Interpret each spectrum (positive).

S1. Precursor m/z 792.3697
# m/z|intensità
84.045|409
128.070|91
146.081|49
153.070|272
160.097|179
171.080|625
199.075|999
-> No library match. No confident formula. Low-mass fragments fit 160.097 C7H14NO3+, 128.070 C6H10NO2+, 84.045 C4H6NO+. Commonly read as 84.045 (glutamate or glutamine fragment), though other structures fit. Elutes at 8.1 min.

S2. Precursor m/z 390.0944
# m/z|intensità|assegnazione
76.895|56|
123.962|51|
280.963|65|
332.719|59|
358.069|999|C19H13NNaO5+ (loss of CH4O)
390.095|661|C20H17NNaO6+ precursor
-> Best ion formula, uncertain: C20H17NNaO6+. Confidence 0.68. Elutes at 8.1 min.

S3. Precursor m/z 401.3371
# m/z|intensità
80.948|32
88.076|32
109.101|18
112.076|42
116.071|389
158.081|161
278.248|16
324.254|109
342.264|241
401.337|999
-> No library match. Candidate ion formulas, none certain: C22H45N2O4+ (score 0.88, explains 85%). Top candidate: [M+H]+ of C22H44N2O4. If C22H45N2O4+: fragment formulas: 342.264 C19H36NO4+, 324.254 C19H34NO3+, 158.081 C7H12NO3+, 116.071 C5H10NO2+, 112.076 C6H10NO+, 109.101 C8H13+, 88.076 C4H10NO+. Precursor loses C3H9N to 342.264. Elutes at 8.4 min.

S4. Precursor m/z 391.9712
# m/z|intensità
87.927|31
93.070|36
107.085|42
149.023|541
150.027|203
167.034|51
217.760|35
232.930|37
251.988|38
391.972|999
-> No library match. No confident formula. Low-mass fragments fit 107.085 C8H11+, 93.070 C7H9+. Elutes at 8.5 min.

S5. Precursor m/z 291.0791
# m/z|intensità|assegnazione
95.050|65|C6H7O+ (loss of C8H8N2O2S)
105.034|999|C7H5O+ (loss of C7H10N2O2S)
160.043|66|C6H10NO2S+ (loss of C8H5NO)
188.038|144|C7H10NO3S+ (loss of C7H5N)
273.069|64|C14H13N2O2S+ (loss of H2O)
291.083|109|C14H15N2O3S+ precursor
-> Ion C14H15N2O3S+, likely [M+H]+ of C14H14N2O3S; structure open. Confidence 0.74. Elutes at 8.6 min.

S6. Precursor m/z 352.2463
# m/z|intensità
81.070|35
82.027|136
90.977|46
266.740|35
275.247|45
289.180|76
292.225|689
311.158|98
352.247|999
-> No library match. No confident formula. Precursor loses C2H4O2 to 292.225. Low-mass fragments fit 81.070 C6H9+. Elutes at 8.9 min.

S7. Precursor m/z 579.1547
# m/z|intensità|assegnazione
234.091|426|C16H12NO+
314.081|224|C20H12NO3+
349.132|133|
377.129|115|C25H17N2O2+
387.114|93|C26H15N2O2+ (loss of C10H8O4)
405.124|368|C26H17N2O3+ (loss of C10H6O3)
433.118|999|C27H17N2O4+ (loss of C9H6O2)
458.297|142|
476.306|335|
579.155|867|C36H23N2O6+ precursor
-> Best ion formula, uncertain: C36H23N2O6+. The call may need more than this one scan. Confidence 0.60. Elutes at 9.0 min.

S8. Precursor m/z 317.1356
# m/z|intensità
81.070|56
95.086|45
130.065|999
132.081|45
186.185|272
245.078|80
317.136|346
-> Best ion formula, uncertain: C16H22NaO5+. Another ion of the same compound would help confirm this. Some main peaks are unassigned, so the spectrum may be mixed. Elutes at 9.0 min.

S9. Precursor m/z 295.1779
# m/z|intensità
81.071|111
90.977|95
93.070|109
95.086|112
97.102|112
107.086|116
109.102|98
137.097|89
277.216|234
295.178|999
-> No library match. No confident formula. Low-mass fragments fit 137.097 C9H13O+, 109.102 C8H13+, 107.086 C8H11+, 97.102 C7H13+, 95.086 C7H11+, 93.070 C7H9+. Elutes at 9.2 min.

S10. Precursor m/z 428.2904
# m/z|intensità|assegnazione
81.070|50|C6H9+
95.086|62|C7H11+
105.070|62|C8H9+
109.101|46|C8H13+
112.051|999|C4H6N3O+
139.075|94|C8H11O2+
165.091|98|C10H13O2+
368.270|111|C23H34N3O+ (loss of C2H4O2)
396.264|392|C24H34N3O2+ (loss of CH4O)
428.292|136|C25H38N3O3+ precursor
-> Ion C25H38N3O3+, likely [M+H]+ of C25H37N3O3; structure open. Confidence 0.87. Elutes at 9.3 min.

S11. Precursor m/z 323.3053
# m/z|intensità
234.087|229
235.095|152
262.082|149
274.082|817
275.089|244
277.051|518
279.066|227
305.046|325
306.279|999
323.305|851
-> Ion C20H39N2O+, likely [M+H]+ of C20H38N2O; structure open. Elutes at 9.3 min.

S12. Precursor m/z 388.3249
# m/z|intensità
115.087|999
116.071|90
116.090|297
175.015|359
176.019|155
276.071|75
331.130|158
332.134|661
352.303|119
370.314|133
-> Composition C21H43N2O4+; not identified further. The selected precursor is its M+1 isotope peak. Elutes at 9.4 min.

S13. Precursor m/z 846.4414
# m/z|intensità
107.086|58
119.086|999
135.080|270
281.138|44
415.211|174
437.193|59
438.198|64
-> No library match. No confident formula. Low-mass fragments fit 135.080 C9H11O+, 119.086 C9H11+, 107.086 C8H11+. Elutes at 9.5 min.

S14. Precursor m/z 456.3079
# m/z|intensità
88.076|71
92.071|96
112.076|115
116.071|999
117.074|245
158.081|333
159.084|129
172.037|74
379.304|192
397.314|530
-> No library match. No confident formula. Low-mass fragments fit 158.081 C7H12NO3+, 116.071 C5H10NO2+, 112.076 C6H10NO+, 92.071 C3H10NO2+, 88.076 C4H10NO+. Elutes at 9.7 min.

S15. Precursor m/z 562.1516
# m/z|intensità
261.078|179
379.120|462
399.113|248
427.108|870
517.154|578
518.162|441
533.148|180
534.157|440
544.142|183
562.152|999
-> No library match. Candidate ion formulas, none certain: C21H28N3O15+ (score 0.29, explains 100%). Precursor loses H2O to 544.142, CO to 534.157, CO2 to 518.162. Elutes at 9.7 min.

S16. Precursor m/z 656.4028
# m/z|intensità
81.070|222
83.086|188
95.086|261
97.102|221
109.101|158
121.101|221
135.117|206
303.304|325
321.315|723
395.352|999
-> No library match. No confident formula. Low-mass fragments fit 135.117 C10H15+, 121.101 C9H13+, 109.101 C8H13+, 97.102 C7H13+, 95.086 C7H11+, 83.086 C6H11+, 81.070 C6H9+. Elutes at 9.7 min.

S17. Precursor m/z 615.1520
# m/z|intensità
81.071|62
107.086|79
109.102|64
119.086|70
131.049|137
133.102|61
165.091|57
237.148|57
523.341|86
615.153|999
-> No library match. No confident formula. Low-mass fragments fit 133.102 C10H13+, 119.086 C9H11+, 109.102 C8H13+, 107.086 C8H11+. Elutes at 9.8 min.

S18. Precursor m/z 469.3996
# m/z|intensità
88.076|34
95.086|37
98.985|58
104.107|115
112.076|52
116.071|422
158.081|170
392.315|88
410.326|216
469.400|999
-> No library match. Candidate ion formulas, none certain: C27H53N2O4+ (score 0.80, explains 83%). Top candidate: [M+H]+ of C27H52N2O4. If C27H53N2O4+: main product ions: 410.326 C24H44NO4+, 392.315 C24H42NO3+, 158.081 C7H12NO3+, 116.071 C5H10NO2+, 112.076 C6H10NO+, 104.107 C5H14NO+, 95.086 C7H11+, 88.076 C4H10NO+. Precursor loses C3H9N to 410.326. Elutes at 10.0 min.

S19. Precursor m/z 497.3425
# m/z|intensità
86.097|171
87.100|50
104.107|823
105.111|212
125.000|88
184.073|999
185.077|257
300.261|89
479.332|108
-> Composition C24H51NO7P+; not identified further. Class: Glycerophospholipids. The selected precursor is its M+1 isotope peak. Confidence 0.98. Elutes at 10.2 min.

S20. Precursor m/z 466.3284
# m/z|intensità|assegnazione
75.045|34|C3H7O2+
81.070|42|C6H9+
90.092|499|C4H12NO+
95.086|29|C7H11+
109.102|36|C8H13+
170.057|350|C4H13NO4P+
226.084|462|C7H17NO5P+
325.276|36|
379.282|63|
466.329|999|C23H49NO6P+ precursor
-> Ion C23H49NO6P+, likely [M+H]+ of C23H48NO6P; structure open. Confidence 0.96. Elutes at 10.2 min.
Possible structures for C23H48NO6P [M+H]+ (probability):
CCCCCCCCCCCCCCC=COCC(O)COP(=O)(O)OCCN(C)C: 0.30
CCCCCCCCCCCCCCCC1OCC(COP(=O)(O)OCCN(C)C)O1: 0.06
none of these: 0.64

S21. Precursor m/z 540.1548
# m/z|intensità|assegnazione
172.025|135|
181.097|173|C9H13N2O2+
200.037|470|
202.068|954|C12H12NS+ (*C1(C)CSC(C=Cc2ccccc2)=N1)
211.053|93|C9H11N2O2S+
213.069|661|C9H13N2O2S+
215.064|235|
293.106|268|C13H17N4O2S+
494.167|999|C25H28N5O2S2+ (loss of CH2S)
540.155|681|C26H30N5O2S3+ precursor
-> [M+H]+ of C26H29N5O2S3, probably Thiangazole, CNC(=O)c1nc(C2(C)CSC(C3(C)CSC(C4(C)CSC(C=Cc5ccccc5)=N4)=N3)=N2)oc1C. Class: Azoles. Confidence 0.71. Elutes at 10.3 min.
Possible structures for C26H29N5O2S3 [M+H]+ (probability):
Thiangazole, CNC(=O)c1nc(C2(C)CSC(C3(C)CSC(C4(C)CSC(C=Cc5ccccc5)=N4)=N3)=N2)oc1C: 0.71
none of these: 0.29

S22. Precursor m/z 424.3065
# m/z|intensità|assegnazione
81.070|74|C6H9+
95.086|61|C7H11+
107.086|45|C8H11+
109.101|42|C8H13+
152.057|560|C5H6N5O+
153.041|67|
164.056|999|C6H6N5O+
424.307|392|C25H38N5O+ precursor
-> Best ion formula, uncertain: C25H38N5O+. Confidence 0.54. Elutes at 10.4 min.
Possible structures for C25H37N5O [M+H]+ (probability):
C=C1CCCC2C1(C)CCC(C)C2(C)CCC1(C)CCn2cnc3ncnc(c32)N1O: 0.17
C=C1CCC2C(C)(C)CCCC2(C)C1CCC(C)=CCn1c(=O)[nH]c2ncnc(N)c21 (in silico): 0.06
none of these: 0.77

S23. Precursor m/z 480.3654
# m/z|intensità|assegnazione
377.302|297|C22H42NaO3+ (loss of C4H9NO2)
393.297|999|C22H42NaO4+ (loss of C4H9NO)
480.366|291|C26H51NNaO5+ precursor
-> Best ion formula, uncertain: C26H51NNaO5+. Another ion of the same compound would help confirm this. Confidence 0.67. Elutes at 10.4 min.

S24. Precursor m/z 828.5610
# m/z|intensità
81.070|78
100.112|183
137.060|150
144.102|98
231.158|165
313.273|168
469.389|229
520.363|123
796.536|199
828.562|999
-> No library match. No confident formula. Precursor loses CH4O to 796.536. Low-mass fragments fit 144.102 C7H14NO2+, 100.112 C6H14N+, 81.070 C6H9+. Elutes at 10.5 min.

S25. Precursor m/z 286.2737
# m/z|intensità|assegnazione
81.069|155|
83.084|85|
85.100|108|
95.084|243|
97.100|63|
109.100|103|
123.115|49|
268.263|303|C17H34NO+ (loss of H2O)
269.247|999|C17H33O2+ (loss of NH3)
286.274|945|C17H36NO2+ precursor
-> Best ion formula, uncertain: C17H36NO2+. Another ion of the same compound would help confirm this. Confidence 0.55. Elutes at 10.6 min.

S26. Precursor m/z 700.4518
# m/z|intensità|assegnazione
81.070|52|C6H9+
86.097|363|C5H12N+
95.086|54|C7H11+
121.101|49|C9H13+
146.982|541|C2H5NaO4P+
495.404|45|
517.386|999|C30H54NaO5+ (loss of C5H14NO4P)
641.380|298|C32H59NaO9P+ (loss of C3H9N)
700.451|226|C35H68NNaO9P+ precursor
-> Probably PC 27:1;O, C35H68NO9P, as [M+Na]+. Confidence 0.84. Elutes at 10.8 min.

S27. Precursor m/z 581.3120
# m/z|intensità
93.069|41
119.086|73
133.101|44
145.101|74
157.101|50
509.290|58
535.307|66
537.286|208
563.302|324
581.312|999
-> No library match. Candidate ion formulas, none certain: C34H45O8+ (score 0.67, explains 84%); C35H41N4O4+ (score 0.23, explains 84%). If C34H45O8+: main product ions: 563.302 C34H43O7+, 537.286 C32H41O7+, 535.307 C33H43O6+, 509.290 C31H41O6+, 157.101 C12H13+, 145.101 C11H13+, 133.101 C10H13+, 119.086 C9H11+, 93.069 C7H9+. Precursor loses H2O to 563.302, CH2O2 to 535.307. Elutes at 10.8 min.

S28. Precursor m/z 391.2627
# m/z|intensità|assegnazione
81.070|212|C6H9+
93.070|257|C7H9+
95.086|210|C7H11+
105.070|274|C8H9+
119.086|330|C9H11+
133.065|999|C9H9O+
133.101|205|C10H13+
149.023|386|
157.101|219|C12H13+
203.143|310|C14H19O+ (loss of C13H16O)
-> Best ion formula, uncertain: C27H35O2+. Confidence 0.61. Elutes at 11.0 min.
Possible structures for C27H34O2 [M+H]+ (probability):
CC(C=CC=O)=CC=CC=C(C)C=CC=C(C)C=CC1=C(C)C(=O)CCC1(C)C (in silico): 0.21
none of these: 0.79

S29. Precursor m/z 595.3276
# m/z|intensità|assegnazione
451.286|18|
463.248|26|
489.263|22|
523.306|48|C33H39N4O2+ (loss of C3H4O2)
549.322|55|C35H41N4O2+ (loss of CH2O2)
551.302|186|C34H39N4O3+ (loss of C2H4O)
567.332|18|C35H43N4O3+ (loss of CO)
577.317|273|C36H41N4O3+ (loss of H2O)
595.328|999|C36H43N4O4+ precursor
-> Ion C36H43N4O4+, likely [M+H]+ of C36H42N4O4; structure open. Class: Tetrapyrroles and derivatives. Confidence 0.88. Elutes at 11.0 min.
Possible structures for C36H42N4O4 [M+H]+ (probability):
CCCC1=C(C)c2cc3[nH]c(c(C)c4nc(c5c6[nH]c(cc1n2)c(CC)c6C(O)=C5)C(CCC(=O)O)C4C)c(C)c3C(C)O: 0.07
CCC1=C(C)c2cc3[nH]c(c(C)c4nc(c5c6[nH]c(cc1n2)c(CC)c6C(=O)C5)C(CCC(=O)OC)C4C)c(C)c3C(C)O: 0.03
none of these: 0.90

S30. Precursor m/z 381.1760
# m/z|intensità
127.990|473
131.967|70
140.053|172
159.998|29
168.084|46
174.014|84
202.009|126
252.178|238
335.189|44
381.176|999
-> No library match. Candidate ion formulas, none certain: C20H30ClN2OS+ (score 0.09, explains 100%). Elutes at 11.0 min.

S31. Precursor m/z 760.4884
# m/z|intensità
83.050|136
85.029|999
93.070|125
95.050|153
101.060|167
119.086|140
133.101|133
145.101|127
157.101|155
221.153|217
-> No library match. No confident formula. Low-mass fragments fit 157.101 C12H13+, 145.101 C11H13+, 133.101 C10H13+, 119.086 C9H11+, 101.060 C5H9O2+, 95.050 C6H7O+, 93.070 C7H9+, 85.029 C4H5O2+, 83.050 C5H7O+. Elutes at 11.2 min.

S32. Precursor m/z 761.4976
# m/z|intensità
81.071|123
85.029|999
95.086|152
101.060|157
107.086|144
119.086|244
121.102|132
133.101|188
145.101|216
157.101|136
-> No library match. No confident formula. Low-mass fragments fit 157.101 C12H13+, 145.101 C11H13+, 133.101 C10H13+, 121.102 C9H13+, 119.086 C9H11+, 107.086 C8H11+, 101.060 C5H9O2+, 95.086 C7H11+, 85.029 C4H5O2+. Elutes at 11.3 min.

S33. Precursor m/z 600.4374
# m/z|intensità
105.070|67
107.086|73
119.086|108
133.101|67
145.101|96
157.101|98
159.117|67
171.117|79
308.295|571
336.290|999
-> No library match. Candidate ion formulas, none certain: C33H63NO6P+ (score 0.45, explains 100%). Low-mass fragments fit 171.117 C13H15+, 159.117 C12H15+, 157.101 C12H13+, 145.101 C11H13+, 133.101 C10H13+, 119.086 C9H11+, 107.086 C8H11+, 105.070 C8H9+. Elutes at 11.3 min.

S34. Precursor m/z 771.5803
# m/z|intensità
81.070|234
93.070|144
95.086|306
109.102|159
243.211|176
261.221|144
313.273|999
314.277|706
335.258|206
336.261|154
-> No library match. No confident formula. Low-mass fragments fit 109.102 C8H13+, 95.086 C7H11+, 93.070 C7H9+, 81.070 C6H9+. Elutes at 11.4 min.

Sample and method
Source given for the study: environmental samples
Mass spectrometer: Q Exactive
Preparation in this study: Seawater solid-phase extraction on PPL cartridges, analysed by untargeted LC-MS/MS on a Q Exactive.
Run details: material: coastal sea water DOM; extract: PPL solid-phase extraction
Data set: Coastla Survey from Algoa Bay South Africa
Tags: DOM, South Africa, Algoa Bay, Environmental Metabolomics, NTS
